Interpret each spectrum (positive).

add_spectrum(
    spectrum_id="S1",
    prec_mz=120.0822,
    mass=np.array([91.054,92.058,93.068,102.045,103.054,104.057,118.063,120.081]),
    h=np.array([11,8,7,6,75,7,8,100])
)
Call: Neutral losses: NH3 to 103.054. Low-mass fragments fit 103.054 C8H7+, 91.054 C7H7+. No confident formula. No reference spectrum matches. Eluted at 0.6 min.

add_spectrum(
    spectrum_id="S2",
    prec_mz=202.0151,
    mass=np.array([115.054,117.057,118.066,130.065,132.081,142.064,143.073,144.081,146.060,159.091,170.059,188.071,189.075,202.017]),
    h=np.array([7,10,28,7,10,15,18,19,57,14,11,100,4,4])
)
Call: No confident formula. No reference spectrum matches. Eluted at 1.4 min.

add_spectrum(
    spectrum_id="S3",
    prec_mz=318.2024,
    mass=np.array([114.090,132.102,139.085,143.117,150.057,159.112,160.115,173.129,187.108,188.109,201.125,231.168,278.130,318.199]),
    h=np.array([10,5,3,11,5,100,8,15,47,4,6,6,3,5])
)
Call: Ion C14H28N3O5+, likely [M+H]+ of C14H27N3O5; structure open. Likely class: Carboxylic acids and derivatives. Eluted at 3.0 min.
Candidates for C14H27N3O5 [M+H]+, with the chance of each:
  Ser-Val-Leu, CC(C)CC(NC(=O)C(NC(=O)C(N)CO)C(C)C)C(=O)O 0.25
  Ser-Val-Ile, CCC(C)C(NC(=O)C(NC(=O)C(N)CO)C(C)C)C(=O)O 0.12
  not listed 0.63
Peaks:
  318.199 C14H28N3O5+ precursor
  187.108 C8H15N2O3+ (loss of C6H13NO2)
  173.129 C8H17N2O2+ (loss of C6H11NO3)
  159.112 C7H15N2O2+ (loss of C7H13NO3)
  143.117 C7H15N2O+ (loss of C7H13NO4)
  132.102 C6H14NO2+ (loss of C8H14N2O3)

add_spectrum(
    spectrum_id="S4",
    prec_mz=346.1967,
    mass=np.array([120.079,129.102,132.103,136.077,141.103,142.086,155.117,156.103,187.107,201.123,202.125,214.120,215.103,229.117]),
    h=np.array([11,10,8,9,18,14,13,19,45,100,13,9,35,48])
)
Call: Ion C15H28N3O6+, likely [M+H]+ of C15H27N3O6; structure open. Eluted at 3.1 min.
Candidates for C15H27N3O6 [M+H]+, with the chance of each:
  Leu-Asp-Val, CC(C)CC(N)C(=O)NC(CC(=O)O)C(=O)NC(C(=O)O)C(C)C 0.23
  Ile-Asp-Val, CCC(C)C(N)C(=O)NC(CC(=O)O)C(=O)NC(C(=O)O)C(C)C 0.07
  Val-Asp-Ile, CCC(C)C(NC(=O)C(CC(=O)O)NC(=O)C(N)C(C)C)C(=O)O 0.05
  Asp-Ile-Val, CCC(C)C(NC(=O)C(N)CC(=O)O)C(=O)NC(C(=O)O)C(C)C 0.04
  Asp-Leu-Val, CC(C)CC(NC(=O)C(N)CC(=O)O)C(=O)NC(C(=O)O)C(C)C 0.04
  not listed 0.57
Peaks:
  229.117 C10H17N2O4+ (loss of C5H11NO2)
  215.103 C9H15N2O4+ (loss of C6H13NO2)
  201.123 C9H17N2O3+ (loss of C6H11NO3)
  187.107 C8H15N2O3+ (loss of C7H13NO3)
  155.117 C8H15N2O+ (loss of C7H13NO5)
  142.086 C7H12NO2+
  141.103 C7H13N2O+
  132.103 C6H14NO2+
  129.102 C6H13N2O+

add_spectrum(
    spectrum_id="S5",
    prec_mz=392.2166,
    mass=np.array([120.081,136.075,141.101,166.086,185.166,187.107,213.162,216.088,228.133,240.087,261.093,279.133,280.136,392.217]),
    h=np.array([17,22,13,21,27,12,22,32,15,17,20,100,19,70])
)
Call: Low-mass fragments fit 120.081 C8H10N+. No confident formula. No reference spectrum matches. Eluted at 3.2 min.

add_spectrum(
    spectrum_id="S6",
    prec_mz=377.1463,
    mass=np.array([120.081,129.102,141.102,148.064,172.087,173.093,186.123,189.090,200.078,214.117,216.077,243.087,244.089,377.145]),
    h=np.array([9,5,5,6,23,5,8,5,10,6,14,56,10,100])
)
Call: Tentatively Riboflavin, Cc1cc2nc3c(=O)[nH]c(=O)nc-3n(CC(O)C(O)C(O)CO)c2cc1C (C17H20N4O6, [M+H]+). Likely class: Pteridines and derivatives. Eluted at 3.3 min.
Candidates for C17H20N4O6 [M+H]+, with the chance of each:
  Riboflavin, Cc1cc2nc3c(=O)[nH]c(=O)nc-3n(CC(O)C(O)C(O)CO)c2cc1C 0.69
  Cc1cc2nc(-c3nnco3)c(=O)n(CC(O)C(O)C(O)CO)c2cc1C 0.07
  Cc1cc2nc3[nH]c(=O)n(CC(O)C(O)C(O)CO)c(=O)c3nc2cc1C 0.05
  Cc1cccc2c1nc1c(=O)n(C)c(=O)nc-1n2CC(O)C(O)C(O)CO 0.05
  not listed 0.14
Peaks:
  377.145 C17H21N4O6+ precursor
  243.087 C12H11N4O2+ (loss of C5H10O4)
  216.077 C11H10N3O2+ (loss of C6H11NO4)
  189.090 C12H13O2+ (loss of C5H8N4O4)
  186.123 C8H16N3O2+ (loss of C9H5NO4)
  172.087 C10H10N3+
  148.064 C8H8N2O+•
  141.102 C7H13N2O+
  129.102 C6H13N2O+
  120.081 C8H10N+

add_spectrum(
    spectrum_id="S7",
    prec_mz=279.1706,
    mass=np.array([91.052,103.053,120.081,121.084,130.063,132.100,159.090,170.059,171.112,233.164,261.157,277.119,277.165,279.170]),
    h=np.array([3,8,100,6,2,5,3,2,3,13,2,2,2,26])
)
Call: Ion C15H23N2O3+, likely [M+H]+ of C15H22N2O3; structure open. Likely class: Carboxylic acids and derivatives. This scan alone may not settle the call. Eluted at 3.3 min.
Peaks:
  233.164 C14H21N2O+ (loss of CH2O2)
  120.081 C8H10N+ (loss of C7H13NO3)
  103.053 C8H7+ (loss of C7H16N2O3)

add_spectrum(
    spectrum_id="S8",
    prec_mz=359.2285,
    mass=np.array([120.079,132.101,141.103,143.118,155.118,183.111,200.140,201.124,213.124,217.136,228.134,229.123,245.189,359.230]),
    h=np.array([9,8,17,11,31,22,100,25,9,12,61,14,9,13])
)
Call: Ion C16H31N4O5+, likely [M+H]+ of C16H30N4O5; structure open. Eluted at 3.4 min.
Candidates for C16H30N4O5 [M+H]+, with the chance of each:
  Asn-Ile-Ile, CCC(C)C(NC(=O)C(NC(=O)C(N)CC(N)=O)C(C)CC)C(=O)O 0.07
  Asn-Leu-Leu, CC(C)CC(NC(=O)C(CC(C)C)NC(=O)C(N)CC(N)=O)C(=O)O 0.05
  not listed 0.88
Peaks:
  359.230 C16H31N4O5+ precursor
  228.134 C10H18N3O3+ (loss of C6H13NO2)
  213.124 C10H17N2O3+ (loss of C6H14N2O2)
  201.124 C9H17N2O3+ (loss of C7H14N2O2)
  200.140 C9H18N3O2+ (loss of C7H13NO3)
  155.118 C8H15N2O+
  143.118 C7H15N2O+
  141.103 C7H13N2O+

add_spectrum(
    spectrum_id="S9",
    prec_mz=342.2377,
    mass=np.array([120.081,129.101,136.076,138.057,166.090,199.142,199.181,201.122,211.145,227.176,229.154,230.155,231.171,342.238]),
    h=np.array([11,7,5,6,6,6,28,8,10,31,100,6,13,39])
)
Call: [M+H]+ of C17H31N3O4; probably diprotin A, CCC(C)C(N)C(=O)N1CCCC1C(=O)NC(C(=O)O)C(C)CC or a near isomer. Likely class: Carboxylic acids and derivatives. Eluted at 3.4 min.
Candidates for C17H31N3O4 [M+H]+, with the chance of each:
  diprotin A, CCC(C)C(N)C(=O)N1CCCC1C(=O)NC(C(=O)O)C(C)CC 0.30
  Leu-Pro-Ile, CCC(C)C(NC(=O)C1CCCN1C(=O)C(N)CC(C)C)C(=O)O 0.06
  Ile-Pro-Leu, CCC(C)C(N)C(=O)N1CCCC1C(=O)NC(CC(C)C)C(=O)O 0.04
  Leu-Pro-Leu, CC(C)CC(N)C(=O)N1CCCC1C(=O)NC(CC(C)C)C(=O)O 0.03
  not listed 0.57
Peaks:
  342.238 C17H32N3O4+ precursor
  231.171 C11H23N2O3+ (loss of C6H9NO)
  229.154 C11H21N2O3+ (loss of C6H11NO)
  227.176 C12H23N2O2+ (loss of C5H9NO2)
  211.145 C11H19N2O2+ (loss of C6H13NO2)
  199.181 C11H23N2O+ (loss of C6H9NO3)
  136.076 C8H10NO+
  129.101 C6H13N2O+
  120.081 C8H10N+

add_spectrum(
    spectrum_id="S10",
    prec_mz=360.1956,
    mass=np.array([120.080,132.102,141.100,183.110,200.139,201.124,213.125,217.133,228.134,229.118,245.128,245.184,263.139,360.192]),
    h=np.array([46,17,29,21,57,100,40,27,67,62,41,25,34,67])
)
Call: Low-mass fragments fit 132.102 C6H14NO2+, 120.080 C8H10N+. Candidate ion formulas, none certain: C16H30N3O4S+, score 0.23. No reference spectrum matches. Eluted at 3.5 min.

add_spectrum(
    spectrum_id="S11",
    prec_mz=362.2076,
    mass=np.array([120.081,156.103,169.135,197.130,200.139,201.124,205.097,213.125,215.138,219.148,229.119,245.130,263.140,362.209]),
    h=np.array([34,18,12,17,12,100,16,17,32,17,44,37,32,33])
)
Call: Low-mass fragments fit 120.081 C8H10N+. No confident formula. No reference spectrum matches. Eluted at 3.5 min.

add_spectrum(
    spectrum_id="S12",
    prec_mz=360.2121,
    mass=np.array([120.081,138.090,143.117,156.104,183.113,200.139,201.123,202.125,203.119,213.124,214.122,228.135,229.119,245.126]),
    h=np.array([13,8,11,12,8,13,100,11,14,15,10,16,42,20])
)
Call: Best ion formula, uncertain: C16H30N3O6+. Eluted at 3.5 min.
Candidates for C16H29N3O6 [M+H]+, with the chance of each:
  Asp-Ile-Leu, CCC(C)C(NC(=O)C(N)CC(=O)O)C(=O)NC(CC(C)C)C(=O)O 0.15
  Asp-Ile-Ile, CCC(C)C(NC(=O)C(NC(=O)C(N)CC(=O)O)C(C)CC)C(=O)O 0.15
  Asp-Leu-Leu, CC(C)CC(NC(=O)C(CC(C)C)NC(=O)C(N)CC(=O)O)C(=O)O 0.08
  Asp-Leu-Ile, CCC(C)C(NC(=O)C(CC(C)C)NC(=O)C(N)CC(=O)O)C(=O)O 0.06
  Leu-Asp-Ile, CCC(C)C(NC(=O)C(CC(=O)O)NC(=O)C(N)CC(C)C)C(=O)O 0.04
  not listed 0.52
Peaks:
  229.119 C10H17N2O4+ (loss of C6H13NO2)
  214.122 C14H16NO+ (loss of C2H14N2O5)
  213.124 C10H17N2O3+ (loss of C6H13NO3)
  201.123 C9H17N2O3+ (loss of C7H13NO3)
  200.139 C9H18N3O2+ (loss of C7H12O4)
  183.113 C9H15N2O2+ (loss of C7H15NO4)
  143.117 C7H15N2O+
  120.081 C8H10N+

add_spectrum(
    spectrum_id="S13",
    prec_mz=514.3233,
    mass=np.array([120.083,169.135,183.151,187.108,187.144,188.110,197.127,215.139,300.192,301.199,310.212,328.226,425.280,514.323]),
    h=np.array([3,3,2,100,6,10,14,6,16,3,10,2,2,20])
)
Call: Ion C24H44N5O7+, likely [M+H]+ of C24H43N5O7; structure open. Eluted at 3.6 min.
Peaks:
  514.323 C24H44N5O7+ precursor
  310.212 C16H28N3O3+
  300.192 C14H26N3O4+
  215.139 C10H19N2O3+
  197.127 C10H17N2O2+
  187.144 C9H19N2O2+
  187.108 C8H15N2O3+

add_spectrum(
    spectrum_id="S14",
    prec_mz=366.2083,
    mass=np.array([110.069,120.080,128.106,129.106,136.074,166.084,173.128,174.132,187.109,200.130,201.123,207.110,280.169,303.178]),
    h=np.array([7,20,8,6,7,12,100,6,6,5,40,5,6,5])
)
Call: Low-mass fragments fit 120.080 C8H10N+. No confident formula. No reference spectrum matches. Eluted at 3.6 min.

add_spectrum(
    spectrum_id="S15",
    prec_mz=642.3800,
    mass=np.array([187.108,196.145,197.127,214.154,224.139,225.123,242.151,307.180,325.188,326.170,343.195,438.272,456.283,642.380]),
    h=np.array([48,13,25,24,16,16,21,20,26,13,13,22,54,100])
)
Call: Ion C29H52N7O9+, likely [M+H]+ of C29H51N7O9; structure open. Eluted at 3.6 min.
Peaks:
  642.380 C29H52N7O9+ precursor
  438.272 C21H36N5O5+
  343.195 C14H31O9+
  326.170 C15H24N3O5+
  325.188 C15H25N4O4+
  307.180 C20H23N2O+
  225.123 C11H17N2O3+
  224.139 C11H18N3O2+
  214.154 C10H20N3O2+
  197.127 C10H17N2O2+
  187.108 C8H15N2O3+

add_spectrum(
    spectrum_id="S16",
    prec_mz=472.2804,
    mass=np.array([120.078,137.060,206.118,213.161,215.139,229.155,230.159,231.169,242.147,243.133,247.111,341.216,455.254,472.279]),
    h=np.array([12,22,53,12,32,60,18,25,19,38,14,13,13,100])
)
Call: Neutral losses: NH3 to 455.254. Low-mass fragments fit 137.060 C8H9O2+. No confident formula. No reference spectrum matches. Eluted at 3.6 min.

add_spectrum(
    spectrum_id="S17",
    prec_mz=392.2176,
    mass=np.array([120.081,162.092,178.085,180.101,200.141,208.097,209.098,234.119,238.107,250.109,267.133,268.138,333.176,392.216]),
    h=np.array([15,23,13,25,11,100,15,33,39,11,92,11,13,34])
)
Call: Low-mass fragments fit 120.081 C8H10N+. Candidate ion formulas, none certain: C20H30N3O5+, score 0.24. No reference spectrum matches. Eluted at 3.7 min.

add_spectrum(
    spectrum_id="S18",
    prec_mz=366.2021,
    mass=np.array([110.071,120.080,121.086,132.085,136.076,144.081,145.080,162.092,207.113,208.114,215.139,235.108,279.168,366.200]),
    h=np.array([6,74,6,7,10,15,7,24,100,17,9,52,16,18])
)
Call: Ion C18H28N3O5+, likely [M+H]+ of C18H27N3O5; structure open. Likely class: Polypeptides. Eluted at 3.7 min.
Candidates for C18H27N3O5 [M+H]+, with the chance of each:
  Ser-Phe-Leu, CC(C)CC(NC(=O)C(Cc1ccccc1)NC(=O)C(N)CO)C(=O)O 0.20
  Ser-Phe-Ile, CCC(C)C(NC(=O)C(Cc1ccccc1)NC(=O)C(N)CO)C(=O)O 0.14
  not listed 0.66
Peaks:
  366.200 C18H28N3O5+ precursor
  235.108 C12H15N2O3+ (loss of C6H13NO2)
  215.139 C10H19N2O3+ (loss of C8H9NO2)
  207.113 C11H15N2O2+ (loss of C7H13NO3)
  162.092 C10H12NO+
  144.081 C10H10N+
  136.076 C8H10NO+
  120.080 C8H10N+
  110.071 C5H8N3+

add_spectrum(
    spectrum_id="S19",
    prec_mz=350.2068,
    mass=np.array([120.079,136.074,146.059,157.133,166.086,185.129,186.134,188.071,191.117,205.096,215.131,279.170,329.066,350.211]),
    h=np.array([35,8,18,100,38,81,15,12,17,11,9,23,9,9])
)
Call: [M+H]+ of C18H27N3O4; a weak lead is Ala-Leu-Phe, CC(C)CC(NC(=O)C(C)N)C(=O)NC(Cc1ccccc1)C(=O)O or something close to it. Eluted at 3.7 min.
Candidates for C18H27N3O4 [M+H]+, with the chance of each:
  Ala-Leu-Phe, CC(C)CC(NC(=O)C(C)N)C(=O)NC(Cc1ccccc1)C(=O)O 0.28
  Ala-Ile-Phe, CCC(C)C(NC(=O)C(C)N)C(=O)NC(Cc1ccccc1)C(=O)O 0.07
  not listed 0.65
Peaks:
  350.211 C18H28N3O4+ precursor
  279.170 C15H23N2O3+ (loss of C3H5NO)
  205.096 C11H13N2O2+ (loss of C7H15NO2)
  191.117 C11H15N2O+ (loss of C7H13NO3)
  188.071 C11H10NO2+ (loss of C7H18N2O2)
  185.129 C9H17N2O2+ (loss of C9H11NO2)
  166.086 C9H12NO2+ (loss of C9H16N2O2)
  157.133 C8H17N2O+ (loss of C10H11NO3)
  146.059 C9H8NO+

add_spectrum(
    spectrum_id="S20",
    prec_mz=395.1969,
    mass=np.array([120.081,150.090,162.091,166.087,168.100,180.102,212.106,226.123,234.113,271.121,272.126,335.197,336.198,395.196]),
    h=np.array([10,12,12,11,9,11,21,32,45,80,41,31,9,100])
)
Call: Ion C23H27N2O4+, likely [M+H]+ of C23H26N2O4; structure open. Eluted at 3.9 min.
Peaks:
  395.196 C23H27N2O4+ precursor
  271.121 C16H17NO3+•
  234.113 C13H16NO3+ (loss of C10H11NO)
  226.123 C15H16NO+ (loss of C8H11NO3)
  212.106 C14H14NO+ (loss of C9H13NO3)
  180.102 C10H14NO2+
  166.087 C9H12NO2+
  162.091 C10H12NO+
  150.090 C9H12NO+
  120.081 C8H10N+

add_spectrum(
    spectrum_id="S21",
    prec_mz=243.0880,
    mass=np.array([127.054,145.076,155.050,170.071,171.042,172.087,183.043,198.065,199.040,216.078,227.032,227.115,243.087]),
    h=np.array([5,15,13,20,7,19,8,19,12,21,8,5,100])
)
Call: Tentatively lumichrome, Cc1cc2nc3[nH]c(=O)[nH]c(=O)c3nc2cc1C (C12H10N4O2, [M+H]+). Eluted at 3.9 min.

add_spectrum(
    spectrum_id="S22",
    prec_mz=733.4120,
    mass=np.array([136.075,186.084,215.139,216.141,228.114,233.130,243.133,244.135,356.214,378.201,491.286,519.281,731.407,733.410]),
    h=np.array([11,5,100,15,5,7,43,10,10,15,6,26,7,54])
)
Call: Ion C36H57N6O10+, likely [M+H]+ of C36H56N6O10; structure open. Eluted at 3.9 min.
Peaks:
  519.281 C26H39N4O7+
  356.214 C12H30N5O7+
  243.133 C11H19N2O4+
  228.114 C13H14N3O+
  215.139 C10H19N2O3+

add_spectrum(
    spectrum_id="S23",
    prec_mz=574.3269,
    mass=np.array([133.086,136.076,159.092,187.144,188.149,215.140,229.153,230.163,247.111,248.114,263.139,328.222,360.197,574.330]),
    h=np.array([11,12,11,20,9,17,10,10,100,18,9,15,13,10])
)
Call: Best ion formula, uncertain: C26H48N5O7S+. Eluted at 4.0 min.
Peaks:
  574.330 C26H48N5O7S+ precursor
  263.139 C14H19N2O3+
  187.144 C9H19N2O2+
  159.092 C10H11N2+
  136.076 C8H10NO+

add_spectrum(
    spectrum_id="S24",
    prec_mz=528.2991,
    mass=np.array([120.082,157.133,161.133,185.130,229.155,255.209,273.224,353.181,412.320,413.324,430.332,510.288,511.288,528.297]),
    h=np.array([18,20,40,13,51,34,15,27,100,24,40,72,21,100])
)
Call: Best ion formula, uncertain: C27H46NO7S+. Eluted at 4.1 min.

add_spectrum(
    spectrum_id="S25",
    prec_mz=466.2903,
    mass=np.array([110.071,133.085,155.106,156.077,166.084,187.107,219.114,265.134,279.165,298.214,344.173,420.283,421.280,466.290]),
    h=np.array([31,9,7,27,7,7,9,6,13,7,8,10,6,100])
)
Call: Neutral losses: CH2O2 to 420.283. Low-mass fragments fit 156.077 C6H10N3O2+, 110.071 C5H8N3+. No confident formula. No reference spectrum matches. Eluted at 4.1 min.

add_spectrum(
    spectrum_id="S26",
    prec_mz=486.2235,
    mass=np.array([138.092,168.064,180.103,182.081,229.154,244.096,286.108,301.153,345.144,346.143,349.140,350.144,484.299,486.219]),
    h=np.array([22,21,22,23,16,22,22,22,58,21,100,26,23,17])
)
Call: Low-mass fragments fit 138.092 C8H12NO+. No confident formula. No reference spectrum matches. Eluted at 4.1 min.

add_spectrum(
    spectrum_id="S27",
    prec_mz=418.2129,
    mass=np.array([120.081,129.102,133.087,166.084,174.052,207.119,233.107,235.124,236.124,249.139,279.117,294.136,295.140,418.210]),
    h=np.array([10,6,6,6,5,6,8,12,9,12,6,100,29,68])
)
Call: Low-mass fragments fit 129.102 C6H13N2O+, 120.081 C8H10N+. No confident formula. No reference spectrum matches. Eluted at 4.2 min.

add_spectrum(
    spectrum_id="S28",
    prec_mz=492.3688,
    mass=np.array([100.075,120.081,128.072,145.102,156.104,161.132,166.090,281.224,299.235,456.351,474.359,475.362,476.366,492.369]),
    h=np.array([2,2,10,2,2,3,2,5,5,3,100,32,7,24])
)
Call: Best ion formula, uncertain: C29H50NO5+. This scan alone may not settle the call. Eluted at 4.2 min.
Peaks:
  492.369 C29H50NO5+ precursor
  474.359 C29H48NO4+ (loss of H2O)
  299.235 C21H31O+ (loss of C8H19NO4)

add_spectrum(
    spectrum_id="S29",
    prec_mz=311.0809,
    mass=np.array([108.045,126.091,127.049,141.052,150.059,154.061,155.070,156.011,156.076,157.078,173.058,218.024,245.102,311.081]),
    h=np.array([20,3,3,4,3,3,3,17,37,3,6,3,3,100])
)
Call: Likely Sulfadimethoxine, COc1cc(NS(=O)(=O)c2ccc(N)cc2)nc(OC)n1 (C12H14N4O4S, [M+H]+). Likely class: Benzene and substituted derivatives. Eluted at 4.2 min.
Candidates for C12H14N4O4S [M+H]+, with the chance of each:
  Sulfadimethoxine, COc1cc(NS(=O)(=O)c2ccc(N)cc2)nc(OC)n1 0.76
  sulphamoprine, COc1cc(OC)nc(NS(=O)(=O)c2ccc(N)cc2)n1 0.09
  Sulfadoxine, COc1ncnc(NS(=O)(=O)c2ccc(N)cc2)c1OC 0.05
  not listed 0.10
Peaks:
  311.081 C12H15N4O4S+ precursor
  218.024 C6H8N3O4S+ (loss of C6H7N)
  173.058 C9H7N3O+•
  156.076 C6H10N3O2+ (loss of C6H5NO2S)
  156.011 C6H6NO2S+ (loss of C6H9N3O2)
  155.070 C8H11O3+ (loss of C4H4N4OS)
  154.061 C6H8N3O2+ (loss of C6H7NO2S)
  126.091 C7H12NO+ (loss of C5H3N3O3S)
  108.045 C6H6NO+

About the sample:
Species: Homo sapiens
Instrument: maXis
Study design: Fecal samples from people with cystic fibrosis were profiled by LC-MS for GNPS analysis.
Clinical group: cystic fibrosis
Material: feces
Data set: CF Fecal study
Accession: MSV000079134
